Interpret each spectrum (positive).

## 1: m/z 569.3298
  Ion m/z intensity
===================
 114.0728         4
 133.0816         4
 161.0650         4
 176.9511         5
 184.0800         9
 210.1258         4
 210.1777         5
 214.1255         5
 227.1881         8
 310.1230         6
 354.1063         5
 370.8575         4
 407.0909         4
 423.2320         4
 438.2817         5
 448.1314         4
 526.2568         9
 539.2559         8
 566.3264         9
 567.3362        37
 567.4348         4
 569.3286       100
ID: The ion is C30H49O10+. This scan alone may not settle the call. tR 314 s.

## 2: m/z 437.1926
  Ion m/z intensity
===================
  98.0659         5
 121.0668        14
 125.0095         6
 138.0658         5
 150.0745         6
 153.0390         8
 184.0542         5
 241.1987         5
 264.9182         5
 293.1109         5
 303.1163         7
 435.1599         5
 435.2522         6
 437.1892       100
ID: Ion formula probably C24H30NaO6+. This scan alone may not settle the call. tR 328 s.

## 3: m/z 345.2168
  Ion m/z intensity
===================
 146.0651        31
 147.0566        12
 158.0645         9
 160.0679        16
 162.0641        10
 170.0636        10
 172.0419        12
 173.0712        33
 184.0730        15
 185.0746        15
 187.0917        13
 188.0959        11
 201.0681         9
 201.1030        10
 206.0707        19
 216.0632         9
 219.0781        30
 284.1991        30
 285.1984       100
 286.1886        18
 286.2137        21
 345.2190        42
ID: Ion C20H29N2O3+, likely [M+H]+ of C20H28N2O3; structure open. This scan alone may not settle the call. Estimated probability 0.80. tR 299 s.
Fragment ions: 147.0566: C8H7N2O+; 173.0712: C10H9N2O+; 201.1030: C12H13N2O+; 216.0632: C12H10NO3+; 219.0781: C11H11N2O3+; 284.1991: C19H26NO+ loss of CH3NO2; 285.1984: C18H25N2O+ loss of C2H4O2; 286.2137: C19H28NO+ loss of CHNO2; 345.2190: C20H29N2O3+ precursor

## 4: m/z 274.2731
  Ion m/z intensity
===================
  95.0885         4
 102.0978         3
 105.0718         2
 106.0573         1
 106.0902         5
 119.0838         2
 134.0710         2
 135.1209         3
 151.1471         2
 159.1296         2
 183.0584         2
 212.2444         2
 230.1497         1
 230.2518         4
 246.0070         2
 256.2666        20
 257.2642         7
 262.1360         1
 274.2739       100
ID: The ion is C16H36NO2+. This scan alone may not settle the call. tR 284 s.

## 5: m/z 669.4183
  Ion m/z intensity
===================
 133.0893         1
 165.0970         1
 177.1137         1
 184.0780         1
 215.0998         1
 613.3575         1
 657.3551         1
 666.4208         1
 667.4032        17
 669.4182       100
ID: The ion is C34H62NaO11+. This ion alone may not settle the call. tR 367 s.

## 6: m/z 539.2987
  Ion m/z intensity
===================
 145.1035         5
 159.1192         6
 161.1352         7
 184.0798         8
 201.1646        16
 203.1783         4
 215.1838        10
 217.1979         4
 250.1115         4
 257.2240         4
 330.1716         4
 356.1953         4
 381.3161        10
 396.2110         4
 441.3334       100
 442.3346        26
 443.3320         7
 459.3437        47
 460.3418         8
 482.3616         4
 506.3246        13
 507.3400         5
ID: Ion C27H48NaO7S+, likely [M+Na]+ of C27H48O7S; structure open. Estimated probability 0.88. tR 325 s.
Fragment ions: 145.1035: C8H17S+; 159.1192: C9H19S+; 161.1352: C9H21S+; 201.1646: C15H21+; 215.1838: C13H27S+; 441.3334: C27H46NaO3+ loss of H2O4S; 459.3437: C27H48NaO4+ loss of SO3

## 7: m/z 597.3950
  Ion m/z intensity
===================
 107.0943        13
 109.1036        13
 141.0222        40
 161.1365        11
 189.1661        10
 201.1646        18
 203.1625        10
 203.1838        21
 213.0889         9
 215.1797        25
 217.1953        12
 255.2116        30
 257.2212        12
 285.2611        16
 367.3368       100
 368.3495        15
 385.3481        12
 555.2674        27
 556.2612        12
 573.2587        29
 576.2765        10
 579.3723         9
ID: Ion formula probably C33H57O9+. This scan alone may not settle the call. Some main peaks are unassigned, so the spectrum may be mixed. tR 329 s.

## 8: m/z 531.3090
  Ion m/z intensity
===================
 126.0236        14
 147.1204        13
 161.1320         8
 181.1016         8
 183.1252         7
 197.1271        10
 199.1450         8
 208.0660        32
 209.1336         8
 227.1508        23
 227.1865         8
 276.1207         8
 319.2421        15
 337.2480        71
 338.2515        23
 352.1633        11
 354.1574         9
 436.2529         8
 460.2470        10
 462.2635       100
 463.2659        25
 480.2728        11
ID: Ion formula probably C26H47N2O7S+. This ion alone may not settle the call. Estimated probability 0.75. tR 256 s.
Fragment ions: 147.1204: C8H19S+; 161.1320: C12H17+; 197.1271: C10H17N2O2+; 199.1450: C10H19N2O2+; 276.1207: C15H18NO4+; 337.2480: C19H33N2O3+; 436.2529: C24H38NO4S+ loss of C2H9NO3

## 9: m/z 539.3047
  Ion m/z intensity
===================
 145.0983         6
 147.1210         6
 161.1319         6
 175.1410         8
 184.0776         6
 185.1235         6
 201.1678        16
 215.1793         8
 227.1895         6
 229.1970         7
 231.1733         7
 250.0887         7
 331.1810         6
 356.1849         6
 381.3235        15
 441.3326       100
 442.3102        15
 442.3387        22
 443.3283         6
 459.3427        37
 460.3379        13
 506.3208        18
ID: Ion formula probably C27H48NaO7S+. This scan alone may not settle the call. Estimated probability 0.87. tR 327 s.
Fragment ions: 147.1210: C8H19S+; 161.1319: C12H17+; 201.1678: C12H25S+; 215.1793: C16H23+; 229.1970: C14H29S+; 441.3326: C27H46NaO3+ loss of H2O4S; 459.3427: C27H48NaO4+ loss of SO3

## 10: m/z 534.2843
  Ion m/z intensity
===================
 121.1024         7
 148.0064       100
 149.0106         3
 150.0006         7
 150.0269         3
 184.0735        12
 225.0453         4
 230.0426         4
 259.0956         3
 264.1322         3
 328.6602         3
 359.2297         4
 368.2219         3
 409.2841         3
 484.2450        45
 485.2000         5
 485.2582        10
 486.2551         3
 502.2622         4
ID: Ion formula probably C27H45NNaO6S+. This scan alone may not settle the call. Estimated probability 0.82. tR 311 s.
Fragment ions: 121.1024: C9H13+; 148.0064: C4H6NO3S+; 184.0735: C10H11NNaO+; 502.2622: C26H41NNaO5S+ loss of CH4O

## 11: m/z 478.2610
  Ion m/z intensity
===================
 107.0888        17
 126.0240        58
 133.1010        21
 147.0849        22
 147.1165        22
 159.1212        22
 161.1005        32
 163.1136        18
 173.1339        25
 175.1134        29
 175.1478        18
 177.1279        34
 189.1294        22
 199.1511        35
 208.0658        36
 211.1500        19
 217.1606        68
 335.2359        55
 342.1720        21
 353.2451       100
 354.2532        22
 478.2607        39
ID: Ion C26H40NO5S+, likely [M+H]+ of C26H39NO5S; structure open. Likely class: Steroids and steroid derivatives. Estimated probability 0.90. tR 293 s.
Fragment ions: 133.1010: C10H13+; 147.0849: C7H15OS+; 147.1165: C11H15+; 159.1212: C9H19S+; 161.1005: C8H17OS+; 163.1136: C8H19OS+; 175.1134: C9H19OS+; 175.1478: C13H19+; 177.1279: C12H17O+; 189.1294: C10H21OS+; 199.1511: C12H23S+; 211.1500: C13H23S+; 217.1606: C12H25OS+; 335.2359: C24H31O+; 353.2451: C24H33O2+; 478.2607: C26H40NO5S+ precursor
Candidates, with the chance of each: CC(CCC(=O)NCCS(=O)(=O)O)C1CCC2C3C=CC4=CC(=O)CCC4(C)C3CCC12C as [M+H]+ (in silico): 0.17; CC(CCC(=O)NCCS(=O)(=O)O)C1CCC2C3C(O)CC4=CC(=O)CCC4(C)C3CCC12C as [M+H-H2O]+: 0.06; other: 0.77

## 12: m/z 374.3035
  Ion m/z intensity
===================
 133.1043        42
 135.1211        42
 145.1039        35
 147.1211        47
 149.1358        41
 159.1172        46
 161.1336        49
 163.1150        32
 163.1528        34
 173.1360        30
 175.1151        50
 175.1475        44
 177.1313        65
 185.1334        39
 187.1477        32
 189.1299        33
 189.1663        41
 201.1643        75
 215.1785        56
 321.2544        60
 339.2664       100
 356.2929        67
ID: Ion formula probably C24H40NO2+. This ion alone may not settle the call. Estimated probability 0.87. tR 304 s.
Fragment ions: 159.1172: C12H15+; 161.1336: C12H17+; 175.1475: C13H19+; 185.1334: C14H17+; 187.1477: C14H19+; 201.1643: C15H21+; 215.1785: C16H23+; 321.2544: C24H33+ loss of 2 H2O + NH3; 339.2664: C24H35O+ loss of H2O + NH3; 356.2929: C24H38NO+ loss of H2O

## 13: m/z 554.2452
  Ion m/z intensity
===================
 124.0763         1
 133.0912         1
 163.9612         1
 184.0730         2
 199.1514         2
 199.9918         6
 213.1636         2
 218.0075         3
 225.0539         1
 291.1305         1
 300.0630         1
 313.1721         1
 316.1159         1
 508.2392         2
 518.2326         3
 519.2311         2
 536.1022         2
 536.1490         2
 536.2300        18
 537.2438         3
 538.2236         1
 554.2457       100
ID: Ion formula probably C29H36N3O8+. This scan alone may not settle the call. Estimated probability 0.74. tR 262 s.
Fragment ions: 124.0763: C7H10NO+; 213.1636: C16H21+; 225.0539: C14H9O3+; 508.2392: C28H34N3O6+ loss of CH2O2; 518.2326: C29H32N3O6+ loss of 2 H2O; 554.2457: C29H36N3O8+ precursor

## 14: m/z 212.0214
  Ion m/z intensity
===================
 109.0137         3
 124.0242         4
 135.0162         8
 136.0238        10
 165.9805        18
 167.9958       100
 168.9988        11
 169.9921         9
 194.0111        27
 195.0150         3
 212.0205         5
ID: The ion is C9H10NOS2+. This scan alone may not settle the call. Some main peaks are unassigned, so the spectrum may be mixed. tR 243 s.

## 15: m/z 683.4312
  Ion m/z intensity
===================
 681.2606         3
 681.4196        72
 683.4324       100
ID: Ranked ion formulas (unconfirmed): C37H63O11+ (58% of fragment height). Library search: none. tR 366 s.

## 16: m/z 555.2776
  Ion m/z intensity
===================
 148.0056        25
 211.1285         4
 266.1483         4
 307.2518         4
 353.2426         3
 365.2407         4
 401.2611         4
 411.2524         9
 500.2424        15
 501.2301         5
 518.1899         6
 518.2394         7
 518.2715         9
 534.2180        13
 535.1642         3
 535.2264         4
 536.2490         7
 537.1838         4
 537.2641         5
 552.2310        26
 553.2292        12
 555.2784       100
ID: The ion is C26H45NNaO8S+. What was isolated is the M+1 isotope of that ion. tR 241 s.

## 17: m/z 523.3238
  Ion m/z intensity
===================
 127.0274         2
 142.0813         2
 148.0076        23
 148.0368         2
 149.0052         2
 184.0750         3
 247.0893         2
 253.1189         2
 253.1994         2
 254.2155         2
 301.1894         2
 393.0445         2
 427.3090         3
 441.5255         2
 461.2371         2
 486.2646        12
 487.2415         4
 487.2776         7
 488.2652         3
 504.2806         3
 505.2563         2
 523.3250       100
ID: The ion is C29H48NO5S+. What was isolated is the M+1 isotope of that ion. tR 302 s.

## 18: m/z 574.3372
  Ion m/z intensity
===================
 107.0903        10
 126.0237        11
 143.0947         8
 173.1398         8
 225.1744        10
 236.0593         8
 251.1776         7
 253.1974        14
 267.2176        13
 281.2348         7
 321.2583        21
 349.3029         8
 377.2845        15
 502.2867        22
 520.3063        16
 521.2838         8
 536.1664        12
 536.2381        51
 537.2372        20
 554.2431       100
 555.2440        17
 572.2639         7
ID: The ion is C29H52NO8S+. This scan alone may not settle the call. Some main peaks are unassigned, so the spectrum may be mixed. tR 266 s.

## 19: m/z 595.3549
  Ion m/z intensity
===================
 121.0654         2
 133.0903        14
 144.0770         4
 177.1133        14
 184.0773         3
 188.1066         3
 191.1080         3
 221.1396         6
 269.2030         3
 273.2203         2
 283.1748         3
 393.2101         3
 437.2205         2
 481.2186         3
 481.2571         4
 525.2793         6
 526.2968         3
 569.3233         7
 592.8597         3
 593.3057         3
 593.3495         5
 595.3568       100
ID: Ion formula probably C34H52NaO7+. This ion alone may not settle the call. tR 356 s.

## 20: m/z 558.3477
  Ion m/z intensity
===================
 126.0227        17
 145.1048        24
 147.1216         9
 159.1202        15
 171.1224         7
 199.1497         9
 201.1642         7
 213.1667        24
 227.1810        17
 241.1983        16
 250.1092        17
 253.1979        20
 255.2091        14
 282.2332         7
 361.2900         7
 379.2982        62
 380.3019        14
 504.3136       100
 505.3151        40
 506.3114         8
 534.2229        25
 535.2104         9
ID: Ion C29H52NO7S+, likely [M+H]+ of C29H51NO7S; structure open. Likely class: Steroids and steroid derivatives. This scan alone may not settle the call. Estimated probability 0.91. tR 294 s.
Fragment ions: 126.0227: C2H8NO3S+; 145.1048: C8H17S+; 159.1202: C9H19S+; 201.1642: C15H21+; 213.1667: C13H25S+; 241.1983: C15H29S+; 253.1979: C16H29S+; 255.2091: C19H27+; 379.2982: C27H39O+; 504.3136: C29H46NO4S+ loss of 3 H2O; 506.3114: C25H48NO7S+ loss of C4H4
Candidates for C29H51NO7S [M+H]+, with the chance of each: CC(CCCC(C)C1CCC2C3C(O)CC4CC(O)CCC4(C)C3CC(O)C12C)C(=O)NCCS(=O)(=O)O: 0.06; CC(CCCC(C)C1CCC2C3C(O)CC4CC(O)CC(O)C4(C)C3CCC12C)C(=O)NCCS(=O)(=O)O: 0.04; CC(CCC(O)C(C)C(=O)NCCS(=O)(=O)O)C1CCC2C3C(O)CC4CC(O)CCC4(C)C3CCC12C (in silico): 0.04; other: 0.86

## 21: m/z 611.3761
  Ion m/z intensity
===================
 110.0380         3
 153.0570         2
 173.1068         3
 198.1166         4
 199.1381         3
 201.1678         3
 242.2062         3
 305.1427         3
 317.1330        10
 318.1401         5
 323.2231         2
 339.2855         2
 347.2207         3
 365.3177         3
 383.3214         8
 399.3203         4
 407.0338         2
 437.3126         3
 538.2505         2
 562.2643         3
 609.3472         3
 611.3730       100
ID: The ion is C33H55O10+. This scan alone may not settle the call. tR 306 s.

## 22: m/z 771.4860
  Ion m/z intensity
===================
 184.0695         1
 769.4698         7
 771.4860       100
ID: The ion is C43H73NaO8P+. This ion alone may not settle the call. tR 364 s.

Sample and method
Source given for the study: animalia
Acquired on: maXis
Preparation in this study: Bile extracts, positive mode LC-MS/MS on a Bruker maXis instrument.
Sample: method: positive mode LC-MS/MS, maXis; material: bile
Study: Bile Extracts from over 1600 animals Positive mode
